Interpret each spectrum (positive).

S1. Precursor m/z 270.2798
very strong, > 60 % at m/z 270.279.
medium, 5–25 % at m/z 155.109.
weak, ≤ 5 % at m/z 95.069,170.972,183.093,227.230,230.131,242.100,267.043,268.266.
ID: Best ion formula, uncertain: C17H36NO+. This scan alone may not settle the call. RT 9.4 min.

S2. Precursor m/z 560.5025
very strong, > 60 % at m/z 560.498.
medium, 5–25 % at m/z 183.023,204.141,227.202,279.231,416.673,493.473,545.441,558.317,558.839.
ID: Ion formula C34H67NNaO3+; adduct and structure open. Another ion of the same compound would help confirm this. RT 9.7 min.

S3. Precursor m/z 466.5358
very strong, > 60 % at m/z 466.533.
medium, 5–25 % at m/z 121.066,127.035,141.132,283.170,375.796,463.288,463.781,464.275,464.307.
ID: Best ion formula, uncertain: C32H68N+. This scan alone may not settle the call. RT 9.7 min.

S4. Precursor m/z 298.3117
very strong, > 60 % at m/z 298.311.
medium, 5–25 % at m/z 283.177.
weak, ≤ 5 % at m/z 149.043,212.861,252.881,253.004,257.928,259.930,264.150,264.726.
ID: Best ion formula, uncertain: C19H40NO+. This scan alone may not settle the call. RT 9.8 min.

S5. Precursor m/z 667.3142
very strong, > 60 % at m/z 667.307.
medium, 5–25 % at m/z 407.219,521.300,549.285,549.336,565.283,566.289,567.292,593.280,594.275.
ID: C38H43N4O7+; most likely C38H42N4O7 as [M+H]+. No structure assigned. This scan alone may not settle the call. RT 9.8 min.
Possible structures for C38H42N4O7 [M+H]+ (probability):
- C=Cc1c(C)c2cc3nc(c4c5nc(cc6[nH]c(cc1[nH]2)c(C)c6CC)C(C)=C5C(=O)OC4(O)C(=O)OCC)C(CCC(=O)OCC)C3C 0.36
- COC(=O)CCC1=C(C)C2=NC1=CC1=NC(=Cc3[nH]c(c(=C(C)O)c3C)=CC3=NC(=C2)C(CCC(=O)OC)=C3C)C(C)=C1CCC(=O)OC 0.05
- CCOC(=O)CC(O)=c1c(C)c2[nH]c1=CC1=NC(=CC3=NC(=CC4=NC(=C2)C(C)=C4CCC(=O)OC)C(CCC(=O)OC)=C3C)C(C)=C1C 0.03
- something else 0.56
Peaks:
- m/z 565.283 C34H37N4O4+
- m/z 567.292 C34H39N4O4+
- m/z 593.280 C35H37N4O5+ loss of C3H6O2
- m/z 667.307 C38H43N4O7+ precursor

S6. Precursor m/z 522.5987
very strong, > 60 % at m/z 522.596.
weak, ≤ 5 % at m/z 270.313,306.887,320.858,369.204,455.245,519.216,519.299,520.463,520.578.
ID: Best ion formula, uncertain: C36H76N+. RT 10.0 min.

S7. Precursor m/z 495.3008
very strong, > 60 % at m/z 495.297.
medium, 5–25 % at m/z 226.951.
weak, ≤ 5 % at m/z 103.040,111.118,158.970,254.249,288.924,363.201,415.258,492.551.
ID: Ion formula C29H45NaO3P+; adduct and structure open. Another ion of the same compound would help confirm this. RT 10.0 min.

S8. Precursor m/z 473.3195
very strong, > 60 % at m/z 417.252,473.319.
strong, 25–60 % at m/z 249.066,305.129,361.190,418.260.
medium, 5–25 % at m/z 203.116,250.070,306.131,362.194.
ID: C29H46O3P+; most likely C29H45O3P as [M+H]+. No structure assigned. RT 10.0 min.
Possible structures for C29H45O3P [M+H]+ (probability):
- CC(C)(C)c1ccc(OP(C)(=O)Oc2ccc(C(C)(C)C)cc2C(C)(C)C)c(C(C)(C)C)c1 0.25
- bis(2,4-ditert-butylphenyl) methyl phosphite, COP(Oc1ccc(C(C)(C)C)cc1C(C)(C)C)Oc1ccc(C(C)(C)C)cc1C(C)(C)C 0.14
- Cc1cc(C(C)(C)C)c(OP(O)Oc2ccc(C(C)(C)C)cc2C(C)(C)C)c(C(C)(C)C)c1 0.11
- something else 0.50
Peaks:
- m/z 249.066 C13H14O3P+
- m/z 305.129 C17H22O3P+
- m/z 361.190 C21H30O3P+
- m/z 417.252 C25H38O3P+ loss of C4H8
- m/z 473.319 C29H46O3P+ precursor

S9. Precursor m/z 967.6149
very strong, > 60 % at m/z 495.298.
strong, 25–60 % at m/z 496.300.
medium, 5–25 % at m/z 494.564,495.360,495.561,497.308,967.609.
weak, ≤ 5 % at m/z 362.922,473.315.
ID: C58H90NaO6P2+; most likely C29H45O3P as [2M+Na]+. No structure assigned. Class: Benzene and substituted derivatives. Another ion of the same compound would help confirm this. RT 10.1 min.

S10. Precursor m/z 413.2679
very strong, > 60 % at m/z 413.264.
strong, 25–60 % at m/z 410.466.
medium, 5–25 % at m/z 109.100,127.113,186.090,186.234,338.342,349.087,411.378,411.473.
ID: Best ion formula, uncertain: C24H38NaO4+. This scan alone may not settle the call. RT 10.1 min.

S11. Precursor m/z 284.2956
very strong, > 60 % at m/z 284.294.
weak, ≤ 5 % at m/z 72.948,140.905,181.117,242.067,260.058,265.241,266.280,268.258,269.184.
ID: Best ion formula, uncertain: C18H38NO+. RT 10.1 min.

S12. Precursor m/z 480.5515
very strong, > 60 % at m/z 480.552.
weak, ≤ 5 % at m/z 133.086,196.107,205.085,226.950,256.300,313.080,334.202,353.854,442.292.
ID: Best ion formula, uncertain: C33H70N+. This scan alone may not settle the call. RT 10.2 min.

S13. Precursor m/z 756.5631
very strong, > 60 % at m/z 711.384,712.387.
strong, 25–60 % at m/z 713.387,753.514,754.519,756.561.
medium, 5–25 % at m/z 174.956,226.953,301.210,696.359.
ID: Best ion formula, uncertain: C40H79NNaO10+. Another ion of the same compound would help confirm this. Some main peaks are unassigned, so the spectrum may be mixed. RT 10.3 min.

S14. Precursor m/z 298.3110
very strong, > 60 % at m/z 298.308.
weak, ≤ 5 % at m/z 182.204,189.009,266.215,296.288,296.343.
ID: Best ion formula, uncertain: C19H40NO+. RT 10.4 min.

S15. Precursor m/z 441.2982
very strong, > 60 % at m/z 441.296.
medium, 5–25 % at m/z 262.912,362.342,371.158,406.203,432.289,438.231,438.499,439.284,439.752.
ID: Best ion formula, uncertain: C26H42NaO4+. This scan alone may not settle the call. RT 10.5 min.

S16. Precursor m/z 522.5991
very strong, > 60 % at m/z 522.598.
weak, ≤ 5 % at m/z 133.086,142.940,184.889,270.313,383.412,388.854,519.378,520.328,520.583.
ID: Best ion formula, uncertain: C36H76N+. This scan alone may not settle the call. RT 10.5 min.

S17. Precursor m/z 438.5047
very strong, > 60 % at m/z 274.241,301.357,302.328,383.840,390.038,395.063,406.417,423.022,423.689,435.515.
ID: Best ion formula, uncertain: C30H64N+. This scan alone may not settle the call. RT 10.7 min.

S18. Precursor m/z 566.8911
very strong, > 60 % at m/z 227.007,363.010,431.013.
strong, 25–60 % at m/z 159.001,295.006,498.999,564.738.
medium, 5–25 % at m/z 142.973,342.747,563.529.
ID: Reads as inorganic or metal-containing ion. This scan alone may not settle the call. RT 11.1 min.

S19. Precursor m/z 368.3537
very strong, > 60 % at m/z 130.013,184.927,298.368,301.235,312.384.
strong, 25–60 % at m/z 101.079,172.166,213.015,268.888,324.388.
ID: Best ion formula, uncertain: C23H46NO2+. This scan alone may not settle the call. RT 11.2 min.

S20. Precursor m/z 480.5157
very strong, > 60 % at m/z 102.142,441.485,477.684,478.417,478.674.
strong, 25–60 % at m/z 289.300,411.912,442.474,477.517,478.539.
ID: Best ion formula, uncertain: C32H66NO+. This scan alone may not settle the call. RT 11.3 min.

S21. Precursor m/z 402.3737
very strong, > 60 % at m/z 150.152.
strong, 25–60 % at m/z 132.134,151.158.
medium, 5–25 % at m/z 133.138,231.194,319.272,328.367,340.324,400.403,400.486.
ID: Best ion formula, uncertain: C27H48NO+. This scan alone may not settle the call. Some main peaks are unassigned, so the spectrum may be mixed. RT 11.3 min.

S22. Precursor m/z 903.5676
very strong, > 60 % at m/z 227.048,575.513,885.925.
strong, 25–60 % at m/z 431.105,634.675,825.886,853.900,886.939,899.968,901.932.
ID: Best ion formula, uncertain: C55H75N4O7+. This scan alone may not settle the call. RT 11.4 min.

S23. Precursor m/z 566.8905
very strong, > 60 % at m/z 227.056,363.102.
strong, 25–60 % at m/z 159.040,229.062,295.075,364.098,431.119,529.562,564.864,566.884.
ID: Reads as inorganic or metal-containing ion. This scan alone may not settle the call. RT 11.5 min.

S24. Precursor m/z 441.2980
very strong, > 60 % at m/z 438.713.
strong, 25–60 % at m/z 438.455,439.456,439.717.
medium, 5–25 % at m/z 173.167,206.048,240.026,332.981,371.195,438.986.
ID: Best ion formula, uncertain: C26H42NaO4+. This scan alone may not settle the call. Some main peaks are unassigned, so the spectrum may be mixed. RT 11.5 min.

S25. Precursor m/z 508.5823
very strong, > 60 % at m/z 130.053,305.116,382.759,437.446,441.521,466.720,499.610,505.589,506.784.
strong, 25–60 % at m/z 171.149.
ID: Ion formula C35H74N+; adduct and structure open. This scan alone may not settle the call. RT 11.6 min.

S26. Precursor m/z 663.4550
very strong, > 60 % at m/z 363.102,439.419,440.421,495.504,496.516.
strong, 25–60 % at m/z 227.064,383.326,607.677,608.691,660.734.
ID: Ion formula C42H64O4P+; adduct and structure open. This scan alone may not settle the call. Some main peaks are unassigned, so the spectrum may be mixed. RT 11.7 min.

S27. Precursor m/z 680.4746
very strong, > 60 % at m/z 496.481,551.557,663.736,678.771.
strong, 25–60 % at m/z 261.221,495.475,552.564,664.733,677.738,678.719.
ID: Best ion formula, uncertain: C42H67NO4P+. This scan alone may not settle the call. Some main peaks are unassigned, so the spectrum may be mixed. RT 11.9 min.

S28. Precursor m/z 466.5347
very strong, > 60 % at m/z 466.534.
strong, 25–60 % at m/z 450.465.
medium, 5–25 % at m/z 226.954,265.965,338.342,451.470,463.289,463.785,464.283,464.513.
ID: Best ion formula, uncertain: C32H68N+. This scan alone may not settle the call. RT 12.0 min.

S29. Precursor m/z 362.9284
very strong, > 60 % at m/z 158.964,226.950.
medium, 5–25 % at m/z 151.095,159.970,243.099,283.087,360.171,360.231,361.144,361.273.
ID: Reads as inorganic or metal-containing ion. RT 12.0 min.

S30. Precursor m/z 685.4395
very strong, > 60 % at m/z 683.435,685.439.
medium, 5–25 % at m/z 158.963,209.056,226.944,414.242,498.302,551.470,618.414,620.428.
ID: Best ion formula, uncertain: C42H63NaO4P+. Another ion of the same compound would help confirm this. RT 12.0 min.

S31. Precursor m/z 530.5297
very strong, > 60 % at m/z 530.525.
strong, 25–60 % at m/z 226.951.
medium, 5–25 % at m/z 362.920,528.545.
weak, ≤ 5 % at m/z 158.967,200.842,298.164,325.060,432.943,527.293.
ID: Best ion formula, uncertain: C34H69NNaO+. Another ion of the same compound would help confirm this. RT 12.3 min.

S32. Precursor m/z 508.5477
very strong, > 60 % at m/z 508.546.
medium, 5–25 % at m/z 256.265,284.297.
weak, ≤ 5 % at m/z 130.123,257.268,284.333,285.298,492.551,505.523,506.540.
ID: Best ion formula, uncertain: C34H70NO+. This scan alone may not settle the call. RT 12.3 min.

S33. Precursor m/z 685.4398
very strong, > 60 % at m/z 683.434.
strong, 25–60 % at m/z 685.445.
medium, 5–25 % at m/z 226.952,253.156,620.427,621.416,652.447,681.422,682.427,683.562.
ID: Ion formula C42H63NaO4P+; adduct and structure open. Another ion of the same compound would help confirm this. Some main peaks are unassigned, so the spectrum may be mixed. RT 12.4 min.

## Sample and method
Organism: Cyanobacteria
MS platform: maXis
Study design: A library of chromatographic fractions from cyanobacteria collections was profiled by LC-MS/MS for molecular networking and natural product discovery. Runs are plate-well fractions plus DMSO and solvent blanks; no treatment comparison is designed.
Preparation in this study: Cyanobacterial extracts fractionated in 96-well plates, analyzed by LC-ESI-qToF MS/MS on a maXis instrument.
Sample: method: LC-ESI-qToF MS/MS, maXis
Project: Cyanobacteria
